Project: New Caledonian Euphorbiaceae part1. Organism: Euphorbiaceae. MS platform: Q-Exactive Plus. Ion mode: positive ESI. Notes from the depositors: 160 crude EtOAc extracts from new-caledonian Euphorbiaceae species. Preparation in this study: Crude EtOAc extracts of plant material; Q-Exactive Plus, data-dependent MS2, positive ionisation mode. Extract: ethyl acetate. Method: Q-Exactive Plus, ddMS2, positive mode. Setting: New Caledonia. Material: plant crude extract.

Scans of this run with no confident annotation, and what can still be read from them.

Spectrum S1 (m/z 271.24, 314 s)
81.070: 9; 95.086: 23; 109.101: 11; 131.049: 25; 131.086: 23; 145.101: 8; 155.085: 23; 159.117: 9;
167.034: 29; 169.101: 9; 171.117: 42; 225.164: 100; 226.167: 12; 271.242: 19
Low-mass fragments fit 171.117 C13H15+, 109.101 C8H13+, 95.086 C7H11+, 81.070 C6H9+.

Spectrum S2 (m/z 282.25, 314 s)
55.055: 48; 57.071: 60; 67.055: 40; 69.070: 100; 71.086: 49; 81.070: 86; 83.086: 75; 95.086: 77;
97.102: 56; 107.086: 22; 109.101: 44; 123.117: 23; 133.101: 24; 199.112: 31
Low-mass fragments fit 81.070 C6H9+, 71.086 C5H11+, 69.070 C5H9+, 67.055 C5H7+, 57.071 C4H9+, 55.055 C4H7+.

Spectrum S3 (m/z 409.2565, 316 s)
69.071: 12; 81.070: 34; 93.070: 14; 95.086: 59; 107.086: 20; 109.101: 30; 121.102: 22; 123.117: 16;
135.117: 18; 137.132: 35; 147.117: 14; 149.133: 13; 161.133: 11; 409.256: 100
Low-mass fragments fit 161.133 C12H17+, 149.133 C11H17+, 137.132 C10H17+, 123.117 C9H15+, 109.101 C8H13+, 107.086 C8H11+, 95.086 C7H11+, 93.070 C7H9+, 81.070 C6H9+, 69.071 C5H9+.

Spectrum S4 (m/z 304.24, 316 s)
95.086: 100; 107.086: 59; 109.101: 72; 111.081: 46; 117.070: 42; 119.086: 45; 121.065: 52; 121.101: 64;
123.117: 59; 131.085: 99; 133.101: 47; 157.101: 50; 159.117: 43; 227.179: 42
Low-mass fragments fit 157.101 C12H13+, 131.085 C10H11+, 123.117 C9H15+, 121.065 C8H9O+, 119.086 C9H11+, 117.070 C9H9+, 111.081 C7H11O+, 109.101 C8H13+, 107.086 C8H11+, 95.086 C7H11+.

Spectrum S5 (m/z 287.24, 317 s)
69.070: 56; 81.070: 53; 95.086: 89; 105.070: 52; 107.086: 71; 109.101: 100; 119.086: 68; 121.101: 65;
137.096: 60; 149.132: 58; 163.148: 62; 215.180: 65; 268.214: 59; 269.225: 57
Low-mass fragments fit 81.070 C6H9+, 69.070 C5H9+.

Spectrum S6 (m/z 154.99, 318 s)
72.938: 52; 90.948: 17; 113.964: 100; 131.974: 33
Likely inorganic or metal-containing ion.

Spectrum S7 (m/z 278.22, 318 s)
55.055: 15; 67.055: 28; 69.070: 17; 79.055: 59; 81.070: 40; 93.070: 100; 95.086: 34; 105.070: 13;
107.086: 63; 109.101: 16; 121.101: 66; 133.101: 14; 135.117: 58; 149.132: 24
The ion is C18H29O2+. What was isolated is the M+1 isotope of that ion.

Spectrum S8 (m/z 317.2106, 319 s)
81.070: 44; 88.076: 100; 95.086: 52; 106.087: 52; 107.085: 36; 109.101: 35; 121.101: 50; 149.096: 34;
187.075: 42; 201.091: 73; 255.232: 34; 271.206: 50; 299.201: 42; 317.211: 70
Low-mass fragments fit 149.096 C10H13O+, 109.101 C8H13+, 107.085 C8H11+, 106.087 C4H12NO2+, 95.086 C7H11+, 88.076 C4H10NO+, 81.070 C6H9+.

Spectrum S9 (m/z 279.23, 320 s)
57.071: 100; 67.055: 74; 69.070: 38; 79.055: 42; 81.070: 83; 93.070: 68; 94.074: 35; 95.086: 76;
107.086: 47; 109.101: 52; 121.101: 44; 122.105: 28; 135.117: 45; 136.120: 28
Low-mass fragments fit 79.055 C6H7+, 69.070 C5H9+, 67.055 C5H7+, 57.071 C4H9+.

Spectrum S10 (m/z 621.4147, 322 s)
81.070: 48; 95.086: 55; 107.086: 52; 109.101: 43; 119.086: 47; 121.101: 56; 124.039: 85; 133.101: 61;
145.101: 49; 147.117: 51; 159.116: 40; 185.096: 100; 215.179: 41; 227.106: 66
Low-mass fragments fit 124.039 C6H6NO2+, 119.086 C9H11+, 109.101 C8H13+, 107.086 C8H11+, 95.086 C7H11+, 81.070 C6H9+.

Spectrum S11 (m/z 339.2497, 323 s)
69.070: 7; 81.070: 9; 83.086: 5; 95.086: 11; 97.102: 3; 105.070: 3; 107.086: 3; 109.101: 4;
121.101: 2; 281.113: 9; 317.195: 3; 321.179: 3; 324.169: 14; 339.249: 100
Low-mass fragments fit 109.101 C8H13+, 107.086 C8H11+, 105.070 C8H9+, 97.102 C7H13+, 95.086 C7H11+, 83.086 C6H11+, 81.070 C6H9+, 69.070 C5H9+.

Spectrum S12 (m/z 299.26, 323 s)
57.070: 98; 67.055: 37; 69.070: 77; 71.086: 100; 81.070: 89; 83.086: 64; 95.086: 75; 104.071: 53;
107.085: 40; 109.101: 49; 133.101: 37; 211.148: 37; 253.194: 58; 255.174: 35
Low-mass fragments fit 109.101 C8H13+, 95.086 C7H11+, 83.086 C6H11+, 81.070 C6H9+, 71.086 C5H11+, 69.070 C5H9+, 67.055 C5H7+, 57.070 C4H9+.

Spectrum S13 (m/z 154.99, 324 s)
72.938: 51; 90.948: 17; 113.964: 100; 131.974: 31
Likely inorganic or metal-containing ion.

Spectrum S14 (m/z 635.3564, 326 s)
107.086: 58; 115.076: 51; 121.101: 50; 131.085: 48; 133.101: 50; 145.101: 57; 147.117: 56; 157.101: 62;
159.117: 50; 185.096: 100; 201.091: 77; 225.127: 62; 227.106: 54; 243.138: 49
Low-mass fragments fit 157.101 C12H13+, 131.085 C10H11+, 115.076 C6H11O2+, 107.086 C8H11+.

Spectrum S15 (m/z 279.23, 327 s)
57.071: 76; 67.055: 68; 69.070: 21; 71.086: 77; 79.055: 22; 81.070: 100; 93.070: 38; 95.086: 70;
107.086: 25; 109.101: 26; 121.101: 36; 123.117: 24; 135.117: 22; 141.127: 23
Low-mass fragments fit 123.117 C9H15+, 79.055 C6H7+, 71.086 C5H11+, 69.070 C5H9+, 67.055 C5H7+, 57.071 C4H9+.

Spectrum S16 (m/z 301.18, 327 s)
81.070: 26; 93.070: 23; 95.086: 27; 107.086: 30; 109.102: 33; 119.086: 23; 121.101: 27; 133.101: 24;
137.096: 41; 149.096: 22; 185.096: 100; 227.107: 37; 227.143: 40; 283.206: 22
Low-mass fragments fit 149.096 C10H13O+, 137.096 C9H13O+, 119.086 C9H11+, 109.102 C8H13+, 107.086 C8H11+, 95.086 C7H11+, 93.070 C7H9+, 81.070 C6H9+.

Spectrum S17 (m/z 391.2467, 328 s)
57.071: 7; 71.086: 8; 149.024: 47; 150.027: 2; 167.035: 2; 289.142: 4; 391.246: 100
Low-mass fragments fit 71.086 C5H11+.

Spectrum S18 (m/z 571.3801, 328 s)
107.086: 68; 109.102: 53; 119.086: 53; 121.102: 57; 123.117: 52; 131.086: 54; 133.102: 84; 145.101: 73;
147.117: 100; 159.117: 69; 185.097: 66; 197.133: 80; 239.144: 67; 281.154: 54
Low-mass fragments fit 131.086 C10H11+, 123.117 C9H15+, 119.086 C9H11+, 109.102 C8H13+, 107.086 C8H11+.

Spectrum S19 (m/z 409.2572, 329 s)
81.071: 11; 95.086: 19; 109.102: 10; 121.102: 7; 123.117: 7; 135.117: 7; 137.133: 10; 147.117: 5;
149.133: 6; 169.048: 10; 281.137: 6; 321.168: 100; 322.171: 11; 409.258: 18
Low-mass fragments fit 149.133 C11H17+, 137.133 C10H17+, 123.117 C9H15+, 109.102 C8H13+, 95.086 C7H11+, 81.071 C6H9+.

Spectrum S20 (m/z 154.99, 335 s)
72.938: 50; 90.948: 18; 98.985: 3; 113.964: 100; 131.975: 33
Likely inorganic or metal-containing ion.

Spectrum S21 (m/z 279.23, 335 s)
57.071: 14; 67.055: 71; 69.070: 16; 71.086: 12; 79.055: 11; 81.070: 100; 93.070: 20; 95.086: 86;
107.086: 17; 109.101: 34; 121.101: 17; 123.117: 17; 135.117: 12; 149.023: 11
Low-mass fragments fit 123.117 C9H15+, 79.055 C6H7+, 71.086 C5H11+, 69.070 C5H9+, 67.055 C5H7+, 57.071 C4H9+.

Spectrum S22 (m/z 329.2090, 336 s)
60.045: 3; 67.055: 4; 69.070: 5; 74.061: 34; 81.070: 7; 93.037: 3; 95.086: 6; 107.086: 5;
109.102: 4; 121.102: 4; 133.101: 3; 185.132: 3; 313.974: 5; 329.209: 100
Low-mass fragments fit 109.102 C8H13+, 107.086 C8H11+, 95.086 C7H11+, 81.070 C6H9+, 74.061 C3H8NO+, 69.070 C5H9+, 67.055 C5H7+, 60.045 C2H6NO+.

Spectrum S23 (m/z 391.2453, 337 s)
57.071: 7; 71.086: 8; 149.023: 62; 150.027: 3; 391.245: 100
Low-mass fragments fit 71.086 C5H11+, 57.071 C4H9+.

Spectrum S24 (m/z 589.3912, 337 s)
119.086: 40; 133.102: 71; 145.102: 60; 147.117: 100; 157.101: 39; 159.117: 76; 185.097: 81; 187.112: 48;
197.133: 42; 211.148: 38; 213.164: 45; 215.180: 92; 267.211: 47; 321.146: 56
Low-mass fragments fit 157.101 C12H13+, 119.086 C9H11+.

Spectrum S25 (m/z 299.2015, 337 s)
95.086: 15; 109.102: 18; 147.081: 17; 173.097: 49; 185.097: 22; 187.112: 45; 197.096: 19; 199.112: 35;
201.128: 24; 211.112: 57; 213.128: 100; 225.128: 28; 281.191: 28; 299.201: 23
Low-mass fragments fit 109.102 C8H13+, 95.086 C7H11+.

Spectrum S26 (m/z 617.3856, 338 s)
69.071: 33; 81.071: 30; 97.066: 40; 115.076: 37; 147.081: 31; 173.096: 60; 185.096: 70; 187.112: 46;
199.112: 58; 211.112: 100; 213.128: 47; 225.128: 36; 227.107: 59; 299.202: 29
Low-mass fragments fit 115.076 C6H11O2+, 97.066 C6H9O+, 81.071 C6H9+.

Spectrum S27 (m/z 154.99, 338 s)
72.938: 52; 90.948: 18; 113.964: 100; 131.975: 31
Likely inorganic or metal-containing ion.

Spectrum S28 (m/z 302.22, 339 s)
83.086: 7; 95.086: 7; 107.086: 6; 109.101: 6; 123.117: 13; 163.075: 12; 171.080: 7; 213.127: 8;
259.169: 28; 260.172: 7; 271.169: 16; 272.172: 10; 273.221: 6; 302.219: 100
Low-mass fragments fit 123.117 C9H15+, 109.101 C8H13+, 107.086 C8H11+, 95.086 C7H11+, 83.086 C6H11+.

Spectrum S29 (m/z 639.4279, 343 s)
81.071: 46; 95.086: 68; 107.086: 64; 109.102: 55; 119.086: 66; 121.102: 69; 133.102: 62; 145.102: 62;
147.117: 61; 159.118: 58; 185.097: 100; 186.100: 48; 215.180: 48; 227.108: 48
Low-mass fragments fit 119.086 C9H11+, 109.102 C8H13+, 107.086 C8H11+, 95.086 C7H11+.
